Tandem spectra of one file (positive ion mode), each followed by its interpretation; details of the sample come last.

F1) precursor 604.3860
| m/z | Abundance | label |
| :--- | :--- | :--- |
| 87.0448 | 363 | C4H7O2+ |
| 89.0603 | 42 |  |
| 121.0652 | 137 | C8H9O+ |
| 163.0756 | 135 | C10H11O2+ |
| 177.1278 | 1000 | C12H17O+ |
| 207.1020 | 606 | C12H15O3+ |
| 219.1384 | 68 | C14H19O2+ |
| 263.1646 | 669 | C16H23O3+ |
| 475.2337 | 42 | C26H35O8+ loss of C8H19N |
Call: [M+NH4]+ of C34H50O8, probably Cc1cc(CCC(=O)OCCOCCOCCOC(=O)CCc2cc(C)c(O)c(C(C)(C)C)c2)cc(C(C)(C)C)c1O. Retention 1008 s.
Candidates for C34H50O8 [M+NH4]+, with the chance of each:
- Cc1cc(CCC(=O)OCCOCCOCCOC(=O)CCc2cc(C)c(O)c(C(C)(C)C)c2)cc(C(C)(C)C)c1O: 0.72
- something else: 0.28

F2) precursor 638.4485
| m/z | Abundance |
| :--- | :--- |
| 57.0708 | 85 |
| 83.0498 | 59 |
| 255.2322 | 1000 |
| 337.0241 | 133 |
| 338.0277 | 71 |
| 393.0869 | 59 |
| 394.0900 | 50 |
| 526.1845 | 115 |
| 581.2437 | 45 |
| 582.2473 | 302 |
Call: By mass alone: 83.0498 C5H7O+, 57.0708 C4H9+. No confident formula. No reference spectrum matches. Retention 1008 s.

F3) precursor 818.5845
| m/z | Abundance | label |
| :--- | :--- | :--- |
| 89.0604 | 206 | C4H9O2+ |
| 133.0862 | 120 | C6H13O3+ |
| 255.2323 | 1000 | C16H31O2+ |
Call: Likely CCCCCCCCCCCCCC(=O)OCCOCCOCCOCCOCCOCCOCCOCCOCCOCCOCCOCCOCCO or a close isomer (C40H80O15, [M+NH4]+). Retention 1010 s.
Candidates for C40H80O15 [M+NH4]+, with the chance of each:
- CCCCCCCCCCCCCC(=O)OCCOCCOCCOCCOCCOCCOCCOCCOCCOCCOCCOCCOCCO: 0.76
- something else: 0.24

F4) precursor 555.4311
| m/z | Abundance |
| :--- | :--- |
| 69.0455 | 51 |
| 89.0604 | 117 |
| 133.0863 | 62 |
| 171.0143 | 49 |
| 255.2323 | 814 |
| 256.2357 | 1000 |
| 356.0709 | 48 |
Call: By mass alone: 133.0863 C6H13O3+, 89.0604 C4H9O2+, 69.0455 C3H5N2+. No confident formula. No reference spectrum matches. Retention 1012 s.

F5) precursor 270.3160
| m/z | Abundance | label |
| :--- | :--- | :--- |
| 57.0708 | 79 | C4H9+ |
| 71.0863 | 81 | C5H11+ loss of C13H29N |
| 74.0608 | 12 |  |
| 85.1018 | 8 | C6H13+ loss of C12H27N |
| 158.1543 | 112 |  |
| 270.3159 | 1000 | C18H40N+ precursor |
Call: The ion is C18H40N+. Retention 1014 s.

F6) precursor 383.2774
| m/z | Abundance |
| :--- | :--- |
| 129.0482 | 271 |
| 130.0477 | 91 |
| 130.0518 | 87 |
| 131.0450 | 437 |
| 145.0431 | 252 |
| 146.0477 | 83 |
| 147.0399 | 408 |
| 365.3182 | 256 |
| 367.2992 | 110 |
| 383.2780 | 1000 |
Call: No confident formula. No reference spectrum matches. Retention 1014 s.

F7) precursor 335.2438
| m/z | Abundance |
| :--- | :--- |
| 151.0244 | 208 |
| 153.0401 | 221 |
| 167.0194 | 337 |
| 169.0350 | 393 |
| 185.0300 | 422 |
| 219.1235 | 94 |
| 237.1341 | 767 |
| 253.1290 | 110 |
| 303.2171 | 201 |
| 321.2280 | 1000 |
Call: Precursor loses CH4O to 303.2171. No confident formula. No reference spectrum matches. Retention 1014 s.

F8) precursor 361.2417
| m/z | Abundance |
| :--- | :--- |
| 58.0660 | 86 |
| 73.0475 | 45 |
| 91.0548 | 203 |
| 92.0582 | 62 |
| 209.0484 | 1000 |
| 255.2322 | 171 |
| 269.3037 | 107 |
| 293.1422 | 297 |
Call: By mass alone: 91.0548 C7H7+, 58.0660 C3H8N+. Often a marker: 91.0548 (benzyl or tropylium); isomers are possible. No confident formula. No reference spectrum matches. Retention 1016 s.

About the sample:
Acquired on: Q Exactive
This injection: run type: blank
Data set: Tiny Earth JGI strains Batch 1
